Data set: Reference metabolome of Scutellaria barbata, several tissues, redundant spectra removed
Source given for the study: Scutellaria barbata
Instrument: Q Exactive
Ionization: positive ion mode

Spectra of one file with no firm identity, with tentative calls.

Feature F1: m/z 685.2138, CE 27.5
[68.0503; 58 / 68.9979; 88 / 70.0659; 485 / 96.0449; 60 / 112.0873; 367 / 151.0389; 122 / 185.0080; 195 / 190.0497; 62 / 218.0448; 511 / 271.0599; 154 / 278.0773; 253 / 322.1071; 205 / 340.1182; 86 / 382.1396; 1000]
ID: Small ions: 112.0873 C5H10N3+, 96.0449 C5H6NO+. No formula scored well. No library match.

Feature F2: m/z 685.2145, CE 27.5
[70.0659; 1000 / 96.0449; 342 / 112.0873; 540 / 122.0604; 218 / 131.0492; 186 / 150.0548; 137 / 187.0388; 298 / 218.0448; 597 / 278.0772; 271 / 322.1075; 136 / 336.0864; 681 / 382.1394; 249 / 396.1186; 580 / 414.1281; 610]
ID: Small ions: 122.0604 C7H8NO+, 112.0873 C5H10N3+, 96.0449 C5H6NO+. No formula scored well. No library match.

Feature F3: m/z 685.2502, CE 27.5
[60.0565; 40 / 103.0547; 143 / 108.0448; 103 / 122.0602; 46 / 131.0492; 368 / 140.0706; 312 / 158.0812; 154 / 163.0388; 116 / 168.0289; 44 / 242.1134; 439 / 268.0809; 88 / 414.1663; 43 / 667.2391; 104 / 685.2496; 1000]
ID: Losses from the precursor: H2O to 667.2391. Ranked ion formulas (unconfirmed): C33H41ClF3N2O8+, score 0.63; C36H37N4O10+, score 0.36. If right, neutral C33H40ClF3N2O8, [M+H]+. Assuming C33H41ClF3N2O8+: main product ions: 667.2391 C33H39ClF3N2O7+, 414.1663 C18H28ClF3NO4+, 168.0289 C7H6NO4+, 163.0388 C9H7O3+, 158.0812 C7H12NO3+, 140.0706 C7H10NO2+, 131.0492 C9H7O+, 122.0602 C7H8NO+. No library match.
